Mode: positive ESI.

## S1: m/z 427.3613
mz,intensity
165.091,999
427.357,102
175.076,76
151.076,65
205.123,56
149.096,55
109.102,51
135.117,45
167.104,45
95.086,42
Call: Fragments with one fitting formula: 109.102 C8H13+. Ranked ion formulas (unconfirmed): C26H51O2S+ 0.09. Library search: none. Elutes at 10.3 min.

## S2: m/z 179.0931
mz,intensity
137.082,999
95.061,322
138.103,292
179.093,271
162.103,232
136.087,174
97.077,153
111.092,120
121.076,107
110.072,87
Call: C8H11N4O+; most likely C8H10N4O as [M+H]+. No structure assigned. Elutes at 11.5 min.
Assigned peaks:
- 179.093: C8H11N4O+ (precursor)
- 137.082: C6H9N4+
- 136.087: C7H10N3+
- 121.076: C7H9N2+
- 111.092: C6H11N2+
- 110.072: C5H8N3+
- 97.077: C5H9N2+
- 95.061: C5H7N2+

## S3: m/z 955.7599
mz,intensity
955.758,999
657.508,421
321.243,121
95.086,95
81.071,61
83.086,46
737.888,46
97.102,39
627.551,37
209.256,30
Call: Best ion formula, uncertain: C57H104NaO9+. Elutes at 10.6 min.
Assigned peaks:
- 955.758: C57H104NaO9+ (precursor)
- 321.243: C20H33O3+
- 97.102: C7H13+
- 95.086: C7H11+
- 83.086: C6H11+
- 81.071: C6H9+

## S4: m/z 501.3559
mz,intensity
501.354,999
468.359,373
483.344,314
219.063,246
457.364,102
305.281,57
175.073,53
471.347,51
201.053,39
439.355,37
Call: C29H50NaO5+; most likely C29H50O5 as [M+Na]+. No structure assigned. Elutes at 10.6 min.
Assigned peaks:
- 501.354: C29H50NaO5+ (precursor)
- 483.344: C29H48NaO4+
- 471.347: C28H48NaO4+
- 439.355: C28H48NaO2+
- 305.281: C19H38NaO+
- 219.063: C10H12NaO4+
- 201.053: C10H10NaO3+
- 175.073: C9H12NaO2+
Structure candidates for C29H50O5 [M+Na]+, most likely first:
- CC1=C(C)C2(OO)OC(C)(CCCC(C)CCCC(C)CCCC(C)C)CCC23OC3(C)C1=O, p=30%
- CC1=C2CCC(C)(CCCC(C)CCCC(C)CCCC(C)C)OC2(OO)C2(C)OC2(C)C1=O, p=16%
- CCCCCCCCCCCCCCCCC1(C)CCC23OC2(C)C(=O)C(C)=C(C)C3(OO)O1, p=5%
- CC1=C(C)C2(OO)OC(C)(CCCC(C)CCCC(C)CCCC(C)CO)CCC2=C(C)C1=O (in silico), p=3%
- something else, p=46%

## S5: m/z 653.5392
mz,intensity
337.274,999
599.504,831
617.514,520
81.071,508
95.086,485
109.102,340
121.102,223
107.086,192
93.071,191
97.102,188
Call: Best ion formula, uncertain: C39H73O7+. Elutes at 11.0 min.
Assigned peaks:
- 617.514: C39H69O5+
- 599.504: C39H67O4+
- 337.274: C21H37O3+
- 121.102: C9H13+
- 109.102: C8H13+
- 107.086: C8H11+
- 97.102: C7H13+
- 95.086: C7H11+
- 93.071: C7H9+
- 81.071: C6H9+

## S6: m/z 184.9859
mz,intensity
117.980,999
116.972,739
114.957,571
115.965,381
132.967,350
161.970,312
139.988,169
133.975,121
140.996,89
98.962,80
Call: Likely inorganic or metal-containing ion. Elutes at 11.0 min.

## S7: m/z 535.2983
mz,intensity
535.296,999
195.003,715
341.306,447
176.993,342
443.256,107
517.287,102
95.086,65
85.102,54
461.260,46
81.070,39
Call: Fragments with one fitting formula: 95.086 C7H11+, 85.102 C6H13+, 81.070 C6H9+. No formula scored well. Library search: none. Elutes at 10.5 min.

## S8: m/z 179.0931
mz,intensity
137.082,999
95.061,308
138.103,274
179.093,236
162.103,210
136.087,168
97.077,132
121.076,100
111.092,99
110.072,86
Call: C8H11N4O+; most likely C8H10N4O as [M+H]+. No structure assigned. Elutes at 11.2 min.
Assigned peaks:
- 179.093: C8H11N4O+ (precursor)
- 137.082: C6H9N4+
- 136.087: C7H10N3+
- 121.076: C7H9N2+
- 111.092: C6H11N2+
- 110.072: C5H8N3+
- 97.077: C5H9N2+
- 95.061: C5H7N2+

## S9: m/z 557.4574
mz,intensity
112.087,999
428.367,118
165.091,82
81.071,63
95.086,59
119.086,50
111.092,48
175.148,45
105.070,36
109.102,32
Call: Ion formula C36H61O4+; adduct and structure open. This scan alone may not settle the call. Elutes at 10.9 min.

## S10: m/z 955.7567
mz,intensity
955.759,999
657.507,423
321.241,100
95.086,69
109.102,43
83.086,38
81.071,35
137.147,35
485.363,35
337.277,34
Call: Best ion formula, uncertain: C57H104NaO9+. Elutes at 10.6 min.
Assigned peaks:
- 955.759: C57H104NaO9+ (precursor)
- 657.507: C39H70NaO6+
- 321.241: C18H34NaO3+
- 109.102: C8H13+
- 95.086: C7H11+
- 83.086: C6H11+
- 81.071: C6H9+

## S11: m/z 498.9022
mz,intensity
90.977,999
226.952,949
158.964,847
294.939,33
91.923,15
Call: Likely salt cluster ion: C7H3O10F6Na6+. Elutes at 11.5 min.

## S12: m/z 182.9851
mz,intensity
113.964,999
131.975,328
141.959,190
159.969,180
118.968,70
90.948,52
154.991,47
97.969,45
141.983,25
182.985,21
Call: Likely inorganic or metal-containing ion. Elutes at 10.2 min.

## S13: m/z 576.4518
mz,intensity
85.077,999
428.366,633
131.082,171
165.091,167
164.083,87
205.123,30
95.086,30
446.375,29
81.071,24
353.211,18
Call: Fragments with one fitting formula: 131.082 C5H11N2O2+, 85.077 C4H9N2+. No formula scored well. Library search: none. Elutes at 10.9 min.

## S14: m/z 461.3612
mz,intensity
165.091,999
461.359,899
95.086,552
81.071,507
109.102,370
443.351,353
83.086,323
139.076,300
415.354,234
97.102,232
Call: Neutral losses: H2O to 443.351. Ranked ion formulas (unconfirmed): C29H49O4+ 0.88. Assuming C29H49O4+: assigned ions: 165.091 C10H13O2+, 139.076 C8H11O2+, 109.102 C8H13+, 97.102 C7H13+, 95.086 C7H11+, 83.086 C6H11+, 81.071 C6H9+. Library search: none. Elutes at 10.8 min.

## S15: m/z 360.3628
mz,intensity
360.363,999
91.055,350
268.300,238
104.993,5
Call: Tentatively Cetalkonium, CCCCCCCCCCCCCCCC[N+](C)(C)Cc1ccccc1 or a related isomer (C25H46N, [M]+). Likely class: Benzene and substituted derivatives. Elutes at 10.5 min.
Assigned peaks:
- 360.363: C25H46N+ (precursor)
- 268.300: C18H38N+
- 91.055: C7H7+
Structure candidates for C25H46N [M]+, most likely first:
- Cetalkonium, CCCCCCCCCCCCCCCC[N+](C)(C)Cc1ccccc1, p=65%
- benzyl(trihexyl)azanium, CCCCCC[N+](CCCCCC)(CCCCCC)Cc1ccccc1, p=4%
- something else, p=31%

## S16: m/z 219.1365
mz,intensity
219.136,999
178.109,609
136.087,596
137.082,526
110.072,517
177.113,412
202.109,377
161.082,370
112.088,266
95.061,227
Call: Best ion formula, uncertain: C10H15N6+. Elutes at 11.1 min.
Assigned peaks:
- 219.136: C10H15N6+ (precursor)
- 202.109: C10H12N5+
- 178.109: C8H12N5+
- 161.082: C8H9N4+
- 137.082: C6H9N4+
- 136.087: C7H10N3+
- 112.088: C5H10N3+
- 110.072: C5H8N3+
- 95.061: C5H7N2+

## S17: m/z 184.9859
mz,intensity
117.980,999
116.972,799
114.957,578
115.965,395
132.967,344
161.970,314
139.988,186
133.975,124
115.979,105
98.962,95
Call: Likely inorganic or metal-containing ion. Elutes at 11.1 min.

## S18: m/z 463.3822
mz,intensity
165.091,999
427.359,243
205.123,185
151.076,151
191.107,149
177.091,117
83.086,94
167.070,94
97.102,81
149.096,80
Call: Fragments with one fitting formula: 149.096 C10H13O+, 97.102 C7H13+, 83.086 C6H11+. Ranked ion formulas (unconfirmed): C26H55O4S+ 0.21. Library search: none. Elutes at 10.6 min.

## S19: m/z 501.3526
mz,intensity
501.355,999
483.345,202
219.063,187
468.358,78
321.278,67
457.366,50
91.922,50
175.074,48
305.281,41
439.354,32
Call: C29H50NaO5+; most likely C29H50O5 as [M+Na]+. No structure assigned. Elutes at 10.6 min.
Assigned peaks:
- 501.355: C29H50NaO5+ (precursor)
- 483.345: C29H48NaO4+
- 457.366: C28H50NaO3+
- 321.278: C19H38NaO2+
- 305.281: C19H38NaO+
- 219.063: C10H12NaO4+
- 175.074: C9H12NaO2+
Structure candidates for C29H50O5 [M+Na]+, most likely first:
- CC1=C(C)C2(OO)OC(C)(CCCC(C)CCCC(C)CCCC(C)C)CCC23OC3(C)C1=O, p=30%
- CC1=C2CCC(C)(CCCC(C)CCCC(C)CCCC(C)C)OC2(OO)C2(C)OC2(C)C1=O, p=16%
- CCCCCCCCCCCCCCCCC1(C)CCC23OC2(C)C(=O)C(C)=C(C)C3(OO)O1, p=5%
- CC1=C(C)C2(OO)OC(C)(CCCC(C)CCCC(C)CCCC(C)CO)CCC2=C(C)C1=O (in silico), p=3%
- something else, p=46%

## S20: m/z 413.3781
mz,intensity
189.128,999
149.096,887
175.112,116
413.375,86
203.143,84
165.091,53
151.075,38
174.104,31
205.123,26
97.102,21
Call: Tentatively alpha-Tocopherol, Cc1c(C)c2c(c(C)c1O)CCC(C)(CCCC(C)CCCC(C)CCCC(C)C)O2 or a related isomer (C29H50O2, [M+H-H2O]+). Likely class: Prenol lipids. Elutes at 10.4 min.
Assigned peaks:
- 413.375: C29H49O+ (precursor)
- 203.143: C14H19O+
- 189.128: C13H17O+
- 175.112: C12H15O+
- 149.096: C10H13O+
Structure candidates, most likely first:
- alpha-Tocopherol, Cc1c(C)c2c(c(C)c1O)CCC(C)(CCCC(C)CCCC(C)CCCC(C)C)O2 as [M+H-H2O]+, p=62%
- 2,5,7,8-tetramethyl-2-(4,8,12-trimethyltridecyl)chromene, Cc1cc(C)c2c(c1C)OC(C)(CCCC(C)CCCC(C)CCCC(C)C)C=C2 as [M+H]+ (in silico), p=4%
- 2-hexadecyl-2,5,7,8-tetramethyl-3,4-dihydrochromen-6-ol, CCCCCCCCCCCCCCCCC1(C)CCc2c(C)c(O)c(C)c(C)c2O1 as [M+H-H2O]+, p=3%
- Cc1cc(C)c2c(c1C)OC(C)(CCCC(C)CCCC(C)CCCC(C)C)C(O)C2 as [M+H-H2O]+, p=3%
- Cc1c(C)c2c(c(C)c1O)CC(C)(CCCC(C)CCCC(C)CCCC(C)C)OC2 as [M+H-H2O]+, p=3%
- something else, p=25%

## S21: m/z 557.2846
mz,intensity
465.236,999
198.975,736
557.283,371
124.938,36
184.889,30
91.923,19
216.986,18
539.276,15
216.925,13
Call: Ranked ion formulas (unconfirmed): C30H41N2O8+ 0.23; C28H42N2NaO8+ 0.16. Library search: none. Elutes at 10.4 min.

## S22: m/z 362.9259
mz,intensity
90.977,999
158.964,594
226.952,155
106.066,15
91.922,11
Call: Likely salt cluster ion: C5H5O10Na6+. Elutes at 11.4 min.

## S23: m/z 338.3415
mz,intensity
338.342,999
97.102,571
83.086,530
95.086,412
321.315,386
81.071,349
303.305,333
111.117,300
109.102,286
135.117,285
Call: C22H44NO+; most likely C22H43NO as [M+H]+. No structure assigned. Likely class: Fatty Acyls. Elutes at 10.4 min.
Assigned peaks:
- 338.342: C22H44NO+ (precursor)
- 303.305: C22H39+
- 135.117: C10H15+
- 111.117: C8H15+
- 109.102: C8H13+
- 97.102: C7H13+
- 95.086: C7H11+
- 83.086: C6H11+
- 81.071: C6H9+

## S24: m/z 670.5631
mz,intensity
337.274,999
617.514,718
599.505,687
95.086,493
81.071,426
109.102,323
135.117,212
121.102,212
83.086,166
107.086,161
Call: C39H76NO7+; most likely C39H72O7 as [M+NH4]+. No structure assigned. Elutes at 11.0 min.
Assigned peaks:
- 617.514: C39H69O5+
- 599.505: C39H67O4+
- 337.274: C21H37O3+
- 135.117: C10H15+
- 121.102: C9H13+
- 109.102: C8H13+
- 107.086: C8H11+
- 95.086: C7H11+
- 83.086: C6H11+
- 81.071: C6H9+

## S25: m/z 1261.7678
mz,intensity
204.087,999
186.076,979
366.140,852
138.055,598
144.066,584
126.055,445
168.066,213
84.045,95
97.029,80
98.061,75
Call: Best ion formula, uncertain: C60H113N2O25+. Another ion of the same compound would help confirm this. Elutes at 10.2 min.
Assigned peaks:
- 366.140: C14H24NO10+
- 204.087: C8H14NO5+
- 186.076: C8H12NO4+
- 168.066: C8H10NO3+
- 144.066: C6H10NO3+
- 138.055: C7H8NO2+
- 126.055: C6H8NO2+
- 98.061: C5H8NO+
- 97.029: C5H5O2+
- 84.045: C4H6NO+

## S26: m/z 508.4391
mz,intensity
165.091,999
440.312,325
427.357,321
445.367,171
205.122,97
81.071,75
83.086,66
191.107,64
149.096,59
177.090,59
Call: C31H58NO4+; most likely C31H54O4 as [M+NH4]+. No structure assigned. Likely class: Prenol lipids. Elutes at 10.7 min.
Assigned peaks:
- 427.357: C29H47O2+
- 205.122: C13H17O2+
- 191.107: C12H15O2+
- 165.091: C10H13O2+
- 149.096: C10H13O+
- 83.086: C6H11+
- 81.071: C6H9+

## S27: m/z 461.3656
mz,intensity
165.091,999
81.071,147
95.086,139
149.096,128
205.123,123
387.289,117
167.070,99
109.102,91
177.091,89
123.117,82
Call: Tentatively 13'-carboxy-alpha-tocopherol, Cc1c(C)c2c(c(C)c1O)CCC(C)(CCCC(C)CCCC(C)CCCC(C)C(=O)O)O2 or a related isomer (C29H48O4, [M+H]+). Likely class: Prenol lipids. Elutes at 10.5 min.
Assigned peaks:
- 387.289: C25H39O3+
- 205.123: C13H17O2+
- 177.091: C11H13O2+
- 167.070: C9H11O3+
- 165.091: C10H13O2+
- 149.096: C10H13O+
- 123.117: C9H15+
- 109.102: C8H13+
- 95.086: C7H11+
- 81.071: C6H9+
Structure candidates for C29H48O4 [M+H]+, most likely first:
- 13'-carboxy-alpha-tocopherol, Cc1c(C)c2c(c(C)c1O)CCC(C)(CCCC(C)CCCC(C)CCCC(C)C(=O)O)O2, p=54%
- something else, p=46%

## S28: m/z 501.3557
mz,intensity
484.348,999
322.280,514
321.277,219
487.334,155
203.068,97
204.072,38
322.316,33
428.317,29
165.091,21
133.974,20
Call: Ion formula C29H50NaO5+; adduct and structure open. This scan alone may not settle the call. Elutes at 10.5 min.

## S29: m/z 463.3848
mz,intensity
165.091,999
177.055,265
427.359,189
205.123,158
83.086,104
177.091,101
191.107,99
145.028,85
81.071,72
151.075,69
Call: Fragments with one fitting formula: 83.086 C6H11+, 81.071 C6H9+. No formula scored well. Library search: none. Elutes at 10.6 min.

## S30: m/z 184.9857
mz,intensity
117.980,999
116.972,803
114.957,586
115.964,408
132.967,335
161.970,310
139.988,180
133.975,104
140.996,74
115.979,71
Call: Likely inorganic or metal-containing ion. Elutes at 11.2 min.

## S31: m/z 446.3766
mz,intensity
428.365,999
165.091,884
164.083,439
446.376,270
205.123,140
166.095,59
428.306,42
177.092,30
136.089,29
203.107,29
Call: Ranked ion formulas (unconfirmed): C25H53NO3P+ 0.18. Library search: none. Elutes at 11.1 min.

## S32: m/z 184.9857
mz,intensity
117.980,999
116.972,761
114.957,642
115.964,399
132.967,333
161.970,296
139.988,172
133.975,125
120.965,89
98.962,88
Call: Likely inorganic or metal-containing ion. Elutes at 11.5 min.

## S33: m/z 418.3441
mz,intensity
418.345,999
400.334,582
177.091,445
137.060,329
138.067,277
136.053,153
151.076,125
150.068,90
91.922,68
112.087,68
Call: Neutral losses: H2O to 400.334. Fragments with one fitting formula: 112.087 C5H10N3+. Ranked ion formulas (unconfirmed): C25H44N3O2+ 0.23. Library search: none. Elutes at 10.7 min.

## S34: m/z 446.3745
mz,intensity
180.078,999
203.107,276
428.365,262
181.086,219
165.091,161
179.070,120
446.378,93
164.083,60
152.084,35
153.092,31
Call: Neutral losses: H2O to 428.365. Ranked ion formulas (unconfirmed): C25H53NO3P+ 0.09. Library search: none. Elutes at 11.3 min.

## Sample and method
Sample origin: Mus musculus
Mass spectrometer: Q Exactive
Treatment: normal chow diet (control)
Health: healthy
Time: day 75
Material: feces
Extract: methanol-water (4:1)
Method: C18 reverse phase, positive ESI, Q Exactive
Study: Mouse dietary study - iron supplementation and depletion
Tags: Dietary study, iron, metals
